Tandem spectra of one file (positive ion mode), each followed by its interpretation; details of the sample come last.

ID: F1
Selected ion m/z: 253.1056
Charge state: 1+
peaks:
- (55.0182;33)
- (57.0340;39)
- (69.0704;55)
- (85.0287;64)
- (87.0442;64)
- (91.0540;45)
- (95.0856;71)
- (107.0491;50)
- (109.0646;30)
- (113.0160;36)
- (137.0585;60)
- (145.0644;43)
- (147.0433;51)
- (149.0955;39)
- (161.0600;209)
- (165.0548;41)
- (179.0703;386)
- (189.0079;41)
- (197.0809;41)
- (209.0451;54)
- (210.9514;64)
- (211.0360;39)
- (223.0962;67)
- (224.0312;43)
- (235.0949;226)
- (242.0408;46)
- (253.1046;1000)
Losses from the precursor: H2O to 235.0949, CH2O to 223.0962, C6H10O4 to 107.0491, C6H10O5 to 91.0540. Formula candidates: C13H17O5+, score 0.86. Top candidate: [M+H]+ of C13H16O5. Assuming C13H17O5+: assigned ions: 235.0949 C13H15O4+, 223.0962 C12H15O4+, 209.0451 C10H9O5+, 197.0809 C10H13O4+, 179.0703 C10H11O3+, 165.0548 C9H9O3+, 161.0600 C10H9O2+, 149.0955 C10H13O+, 147.0433 C9H7O2+, 145.0644 C10H9O+, 109.0646 C7H9O+, 107.0491 C7H7O+, 95.0856 C7H11+, 91.0540 C7H7+, 87.0442 C4H7O2+, 85.0287 C4H5O2+, 69.0704 C5H9+, 57.0340 C3H5O+, 55.0182 C3H3O+. Retention time: 2.0 min.

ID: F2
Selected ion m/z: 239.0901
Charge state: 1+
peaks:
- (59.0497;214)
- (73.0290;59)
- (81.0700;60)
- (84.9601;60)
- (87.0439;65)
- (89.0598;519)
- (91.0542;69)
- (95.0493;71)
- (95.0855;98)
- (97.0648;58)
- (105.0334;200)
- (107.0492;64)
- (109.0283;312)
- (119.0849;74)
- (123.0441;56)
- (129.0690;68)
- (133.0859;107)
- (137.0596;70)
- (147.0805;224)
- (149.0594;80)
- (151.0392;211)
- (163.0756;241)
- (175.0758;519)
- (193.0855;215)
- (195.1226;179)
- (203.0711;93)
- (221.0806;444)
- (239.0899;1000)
Best ion formula, uncertain: C10H16NaO5+. A better scan would help confirm this. Estimated probability 0.70. Retention time: 2.0 min.
Peak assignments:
  m/z 239.0899 C10H16NaO5+ precursor
  m/z 163.0756 C10H11O2+ (loss of H5NaO3)
  m/z 151.0392 C8H7O3+ (loss of C2H9NaO2)
  m/z 149.0594 C9H9O2+ (loss of CH7NaO3)
  m/z 147.0805 C10H11O+ (loss of H5NaO4)
  m/z 137.0596 C8H9O2+ (loss of C2H7NaO3)
  m/z 133.0859 C6H13O3+ (loss of C4H3NaO2)
  m/z 129.0690 C10H9+ (loss of H7NaO5)
  m/z 123.0441 C7H7O2+ (loss of C3H9NaO3)
  m/z 119.0849 C9H11+ (loss of CH5NaO5)
  m/z 109.0283 C6H5O2+ (loss of C4H11NaO3)
  m/z 107.0492 C7H7O+ (loss of C3H9NaO4)
  m/z 105.0334 C7H5O+ (loss of C3H11NaO4)
  m/z 97.0648 C6H9O+ (loss of C4H7NaO4)
  m/z 95.0855 C7H11+ (loss of C3H5NaO5)
  m/z 95.0493 C6H7O+ (loss of C4H9NaO4)
  m/z 91.0542 C7H7+ (loss of C3H9NaO5)
  m/z 89.0598 C4H9O2+ (loss of C6H7NaO3)
  m/z 87.0439 C4H7O2+ (loss of C6H9NaO3)
  m/z 81.0700 C6H9+ (loss of C4H7NaO5)
  m/z 73.0290 C3H5O2+ (loss of C7H11NaO3)
  m/z 59.0497 C3H7O+ (loss of C7H9NaO4)

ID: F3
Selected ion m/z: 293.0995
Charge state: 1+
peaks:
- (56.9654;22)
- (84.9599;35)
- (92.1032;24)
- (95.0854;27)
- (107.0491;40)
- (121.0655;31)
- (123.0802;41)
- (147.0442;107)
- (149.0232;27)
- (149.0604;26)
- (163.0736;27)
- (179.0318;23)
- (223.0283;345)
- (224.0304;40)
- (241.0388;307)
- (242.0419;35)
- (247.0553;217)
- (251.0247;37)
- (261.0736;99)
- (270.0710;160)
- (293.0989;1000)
Reads as calcium adduct ion (CaC13H21N2OS+). Estimated probability 0.53. Retention time: 2.0 min.

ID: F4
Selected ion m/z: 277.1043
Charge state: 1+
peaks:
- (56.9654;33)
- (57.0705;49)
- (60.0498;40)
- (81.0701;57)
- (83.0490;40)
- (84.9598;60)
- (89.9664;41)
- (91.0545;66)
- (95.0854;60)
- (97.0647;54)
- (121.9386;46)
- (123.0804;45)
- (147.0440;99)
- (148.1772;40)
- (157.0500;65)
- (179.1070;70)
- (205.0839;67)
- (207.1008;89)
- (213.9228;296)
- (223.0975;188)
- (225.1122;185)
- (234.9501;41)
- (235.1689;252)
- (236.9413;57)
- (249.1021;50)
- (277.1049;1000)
Small ions: 95.0854 C7H11+, 91.0545 C7H7+, 81.0701 C6H9+, 57.0705 C4H9+. Commonly read as 91.0545 (benzyl or tropylium), though other structures fit. Retention time: 2.1 min.

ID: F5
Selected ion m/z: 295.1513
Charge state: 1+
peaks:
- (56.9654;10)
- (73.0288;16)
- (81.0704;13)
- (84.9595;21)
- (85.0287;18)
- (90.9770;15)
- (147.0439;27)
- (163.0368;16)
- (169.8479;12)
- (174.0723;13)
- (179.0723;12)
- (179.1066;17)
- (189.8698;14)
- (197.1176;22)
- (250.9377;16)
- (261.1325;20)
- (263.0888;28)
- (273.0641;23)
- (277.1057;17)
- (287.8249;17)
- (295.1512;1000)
Best ion formula, uncertain: C14H24NaO5+. This ion alone may not settle the call. Retention time: 2.1 min.

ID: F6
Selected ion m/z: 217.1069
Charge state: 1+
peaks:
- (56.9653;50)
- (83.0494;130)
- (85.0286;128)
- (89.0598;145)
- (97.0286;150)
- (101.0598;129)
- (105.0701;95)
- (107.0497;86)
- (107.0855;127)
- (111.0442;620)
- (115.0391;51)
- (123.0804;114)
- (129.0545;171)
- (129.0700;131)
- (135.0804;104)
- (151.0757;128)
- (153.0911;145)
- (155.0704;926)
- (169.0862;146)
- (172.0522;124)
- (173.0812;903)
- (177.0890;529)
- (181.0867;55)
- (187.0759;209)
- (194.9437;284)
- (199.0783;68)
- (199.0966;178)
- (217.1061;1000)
Best ion formula, uncertain: C10H17O5+. Estimated probability 0.66. Retention time: 2.1 min.
Peak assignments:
  m/z 217.1061 C10H17O5+ precursor
  m/z 199.0966 C10H15O4+ (loss of H2O)
  m/z 181.0867 C10H13O3+ (loss of 2 H2O)
  m/z 173.0812 C8H13O4+ (loss of C2H4O)
  m/z 169.0862 C9H13O3+ (loss of CH4O2)
  m/z 155.0704 C8H11O3+ (loss of C2H6O2)
  m/z 153.0911 C9H13O2+ (loss of CH2O2 + H2O)
  m/z 151.0757 C9H11O2+ (loss of CH6O3)
  m/z 135.0804 C9H11O+ (loss of CH6O4)
  m/z 129.0545 C6H9O3+ (loss of C4H8O2)
  m/z 123.0804 C8H11O+ (loss of C2H6O4)
  m/z 115.0391 C5H7O3+ (loss of C5H10O2)
  m/z 111.0442 C6H7O2+ (loss of C4H10O3)
  m/z 107.0855 C8H11+ (loss of C2H6O5)
  m/z 107.0497 C7H7O+ (loss of C3H10O4)
  m/z 105.0701 C8H9+ (loss of C2H8O5)
  m/z 101.0598 C5H9O2+ (loss of C5H8O3)
  m/z 97.0286 C5H5O2+ (loss of C5H12O3)
  m/z 89.0598 C4H9O2+ (loss of C6H8O3)
  m/z 85.0286 C4H5O2+ (loss of C6H12O3)
  m/z 83.0494 C5H7O+ (loss of C5H10O4)

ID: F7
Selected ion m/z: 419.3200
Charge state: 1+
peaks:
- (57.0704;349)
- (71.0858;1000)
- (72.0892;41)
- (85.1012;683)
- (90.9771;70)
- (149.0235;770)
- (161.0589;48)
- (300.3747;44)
Small ions: 85.1012 C6H13+, 71.0858 C5H11+, 57.0704 C4H9+. Formula candidates: C23H47O4S+, score 0.15. Retention time: 2.1 min.

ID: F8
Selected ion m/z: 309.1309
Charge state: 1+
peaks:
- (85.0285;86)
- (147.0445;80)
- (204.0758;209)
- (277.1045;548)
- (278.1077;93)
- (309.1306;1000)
Best ion formula, uncertain: C14H22NaO6+. Estimated probability 0.51. Retention time: 2.1 min.
Peak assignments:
  m/z 309.1306 C14H22NaO6+ precursor
  m/z 277.1045 C13H18NaO5+ (loss of CH4O)
  m/z 204.0758 C10H13NaO3+•
  m/z 147.0445 C9H7O2+ (loss of C5H15NaO4)
  m/z 85.0285 C4H5O2+

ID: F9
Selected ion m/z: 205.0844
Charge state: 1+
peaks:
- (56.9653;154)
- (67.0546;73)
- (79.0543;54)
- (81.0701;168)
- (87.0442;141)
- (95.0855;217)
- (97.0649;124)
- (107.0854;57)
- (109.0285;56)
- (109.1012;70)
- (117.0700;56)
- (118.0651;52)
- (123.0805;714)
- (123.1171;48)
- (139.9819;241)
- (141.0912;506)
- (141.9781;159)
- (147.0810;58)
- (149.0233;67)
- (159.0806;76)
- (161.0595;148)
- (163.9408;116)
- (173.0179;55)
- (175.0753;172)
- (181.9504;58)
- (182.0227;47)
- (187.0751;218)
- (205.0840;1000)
Ion C10H14NaO3+, likely [M+Na]+ of C10H14O3; structure open. A better scan would help confirm this. Estimated probability 0.73. Retention time: 2.2 min.
Structure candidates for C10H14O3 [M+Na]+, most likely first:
  Dihydroconiferyl alcohol, COc1cc(CCCO)ccc1O (0.23)
  something else (0.77)
Peak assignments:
  m/z 205.0840 C10H14NaO3+ precursor
  m/z 147.0810 C10H11O+ (loss of H3NaO2)
  m/z 141.0912 C8H13O2+ (loss of C2HNaO)
  m/z 123.0805 C8H11O+ (loss of C2H3NaO2)
  m/z 117.0700 C9H9+ (loss of CH5NaO3)
  m/z 109.1012 C8H13+ (loss of C2HNaO3)
  m/z 109.0285 C6H5O2+ (loss of C4H9NaO)
  m/z 107.0854 C8H11+ (loss of C2H3NaO3)
  m/z 97.0649 C6H9O+ (loss of C4H5NaO2)
  m/z 95.0855 C7H11+ (loss of C3H3NaO3)
  m/z 87.0442 C4H7O2+ (loss of C6H7NaO)
  m/z 81.0701 C6H9+ (loss of C4H5NaO3)
  m/z 79.0543 C6H7+ (loss of C4H7NaO3)
  m/z 67.0546 C5H7+ (loss of C5H7NaO3)

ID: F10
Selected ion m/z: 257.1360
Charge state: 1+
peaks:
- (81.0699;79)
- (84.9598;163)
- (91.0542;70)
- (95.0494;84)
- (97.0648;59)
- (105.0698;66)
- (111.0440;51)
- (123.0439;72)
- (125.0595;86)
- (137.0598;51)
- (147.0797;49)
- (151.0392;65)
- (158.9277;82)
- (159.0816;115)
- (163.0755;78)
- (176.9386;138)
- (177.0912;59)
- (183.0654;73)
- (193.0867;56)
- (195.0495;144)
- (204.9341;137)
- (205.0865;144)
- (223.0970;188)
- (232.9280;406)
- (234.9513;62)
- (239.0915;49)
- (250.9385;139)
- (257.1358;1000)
Small ions: 105.0698 C8H9+, 91.0542 C7H7+, 81.0699 C6H9+. Commonly read as 91.0542 (benzyl or tropylium), though other structures fit. Retention time: 2.2 min.

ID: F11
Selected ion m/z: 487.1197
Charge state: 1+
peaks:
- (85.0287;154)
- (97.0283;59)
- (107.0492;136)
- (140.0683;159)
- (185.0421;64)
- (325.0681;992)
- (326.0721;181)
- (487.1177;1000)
Tentatively COc1cc(OC2OC(CO)C(O)C(O)C2O)c2c(c1)OC(c1ccc(O)cc1)C(O)C2=O or a related isomer (C22H24O11, [M+Na]+). Estimated probability 0.51. Retention time: 2.4 min.
Peak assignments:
  m/z 487.1177 C22H24NaO11+ precursor
  m/z 325.0681 C16H14NaO6+ (loss of C6H10O5)
  m/z 185.0421 C6H10NaO5+
  m/z 107.0492 C7H7O+
  m/z 97.0283 C5H5O2+
  m/z 85.0287 C4H5O2+

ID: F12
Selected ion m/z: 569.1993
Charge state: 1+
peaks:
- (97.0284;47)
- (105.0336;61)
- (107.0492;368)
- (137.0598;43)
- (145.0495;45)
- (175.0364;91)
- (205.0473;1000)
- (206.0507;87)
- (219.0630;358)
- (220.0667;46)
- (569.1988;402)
Best ion formula, uncertain: C28H34NaO11+. Estimated probability 0.83. Retention time: 2.5 min.
Peak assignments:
  m/z 569.1988 C28H34NaO11+ precursor
  m/z 219.0630 C10H12NaO4+
  m/z 205.0473 C9H10NaO4+
  m/z 175.0364 C8H8NaO3+
  m/z 145.0495 C6H9O4+
  m/z 137.0598 C8H9O2+
  m/z 107.0492 C7H7O+
  m/z 105.0336 C7H5O+
  m/z 97.0284 C5H5O2+

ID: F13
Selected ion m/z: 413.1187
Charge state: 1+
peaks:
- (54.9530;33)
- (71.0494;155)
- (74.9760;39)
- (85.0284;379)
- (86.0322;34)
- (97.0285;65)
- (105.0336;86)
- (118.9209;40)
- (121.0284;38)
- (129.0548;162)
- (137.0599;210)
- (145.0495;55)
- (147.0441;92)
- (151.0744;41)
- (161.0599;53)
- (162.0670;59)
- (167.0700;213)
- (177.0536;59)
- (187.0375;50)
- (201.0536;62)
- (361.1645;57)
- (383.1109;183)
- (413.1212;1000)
Small ions: 85.0284 C4H5O2+. Formula candidates: C17H21N2O10+, score 0.33; C15H26O11P+, score 0.10. Retention time: 2.6 min.

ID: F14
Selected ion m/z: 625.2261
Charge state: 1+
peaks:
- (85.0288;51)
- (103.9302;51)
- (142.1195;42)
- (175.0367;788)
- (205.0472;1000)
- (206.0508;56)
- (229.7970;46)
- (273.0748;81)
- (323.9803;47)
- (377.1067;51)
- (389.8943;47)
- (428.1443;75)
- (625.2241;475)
Ion C31H38NaO12+, likely [M+Na]+ of C31H38O12; structure open. Estimated probability 0.90. Retention time: 2.6 min.
Peak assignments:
  m/z 625.2241 C31H38NaO12+ precursor
  m/z 205.0472 C9H10NaO4+
  m/z 175.0367 C8H8NaO3+
  m/z 85.0288 C4H5O2+

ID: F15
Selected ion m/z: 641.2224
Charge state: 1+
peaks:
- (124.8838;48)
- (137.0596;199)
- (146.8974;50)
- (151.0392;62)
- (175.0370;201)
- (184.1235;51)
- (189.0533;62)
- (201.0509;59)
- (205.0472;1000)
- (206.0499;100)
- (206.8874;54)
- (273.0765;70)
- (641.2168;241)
Ion C31H38NaO13+, likely [M+Na]+ of C31H38O13; structure open. A better scan would help confirm this. Estimated probability 0.85. Retention time: 2.7 min.
Peak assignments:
  m/z 641.2168 C31H38NaO13+ precursor
  m/z 273.0765 C15H13O5+
  m/z 205.0472 C9H10NaO4+
  m/z 201.0509 C10H10NaO3+
  m/z 189.0533 C9H10NaO3+
  m/z 175.0370 C8H8NaO3+
  m/z 151.0392 C8H7O3+
  m/z 137.0596 C8H9O2+

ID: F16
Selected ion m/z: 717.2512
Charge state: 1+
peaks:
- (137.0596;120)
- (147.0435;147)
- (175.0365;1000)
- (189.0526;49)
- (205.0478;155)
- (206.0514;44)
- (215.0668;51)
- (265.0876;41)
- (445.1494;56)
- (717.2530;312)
Best ion formula, uncertain: C37H42NaO13+. This ion alone may not settle the call. Estimated probability 0.57. Retention time: 2.7 min.
Peak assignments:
  m/z 717.2530 C37H42NaO13+ precursor
  m/z 215.0668 C11H12NaO3+
  m/z 205.0478 C9H10NaO4+
  m/z 189.0526 C9H10NaO3+
  m/z 175.0365 C8H8NaO3+
  m/z 147.0435 C9H7O2+
  m/z 137.0596 C8H9O2+

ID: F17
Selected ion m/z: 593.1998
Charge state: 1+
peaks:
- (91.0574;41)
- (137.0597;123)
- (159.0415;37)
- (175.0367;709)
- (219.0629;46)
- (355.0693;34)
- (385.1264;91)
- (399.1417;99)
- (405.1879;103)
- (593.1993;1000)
Ion C30H34NaO11+, likely [M+Na]+ of C30H34O11; structure open. Estimated probability 0.82. Retention time: 2.7 min.
Peak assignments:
  m/z 593.1993 C30H34NaO11+ precursor
  m/z 219.0629 C10H12NaO4+
  m/z 175.0367 C8H8NaO3+
  m/z 159.0415 C8H8NaO2+
  m/z 137.0597 C8H9O2+

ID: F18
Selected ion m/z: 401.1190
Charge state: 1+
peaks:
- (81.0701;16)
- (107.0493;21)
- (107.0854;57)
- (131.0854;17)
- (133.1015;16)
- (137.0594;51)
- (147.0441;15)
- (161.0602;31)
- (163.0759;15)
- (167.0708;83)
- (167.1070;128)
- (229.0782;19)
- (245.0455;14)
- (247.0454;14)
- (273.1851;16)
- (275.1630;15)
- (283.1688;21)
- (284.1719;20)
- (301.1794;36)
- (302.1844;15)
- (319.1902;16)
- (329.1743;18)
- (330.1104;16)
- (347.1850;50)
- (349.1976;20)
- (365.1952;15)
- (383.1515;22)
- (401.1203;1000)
Small ions: 133.1015 C10H13+, 131.0854 C10H11+, 107.0854 C8H11+, 81.0701 C6H9+. Retention time: 2.9 min.

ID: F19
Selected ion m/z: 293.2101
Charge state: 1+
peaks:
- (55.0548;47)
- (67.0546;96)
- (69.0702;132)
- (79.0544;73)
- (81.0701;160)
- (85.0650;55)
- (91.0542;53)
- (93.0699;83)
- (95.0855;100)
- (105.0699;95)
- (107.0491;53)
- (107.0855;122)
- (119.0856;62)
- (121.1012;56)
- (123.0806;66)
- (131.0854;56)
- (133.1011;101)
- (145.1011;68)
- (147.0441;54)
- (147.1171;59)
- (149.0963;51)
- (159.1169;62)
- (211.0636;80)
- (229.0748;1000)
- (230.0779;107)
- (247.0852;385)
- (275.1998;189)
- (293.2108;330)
The ion is C18H29O3+. Much of the strong signal is not assigned to this ion. Retention time: 2.9 min.

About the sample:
Mass spectrometer: Q Exactive
Study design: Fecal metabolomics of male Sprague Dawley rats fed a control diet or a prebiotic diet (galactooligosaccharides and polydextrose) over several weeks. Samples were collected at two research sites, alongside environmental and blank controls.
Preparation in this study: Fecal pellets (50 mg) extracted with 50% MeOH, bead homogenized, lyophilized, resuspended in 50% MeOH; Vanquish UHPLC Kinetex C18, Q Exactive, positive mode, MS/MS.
Run type: medium control
Material: bedding
Study: ONR RatStudy
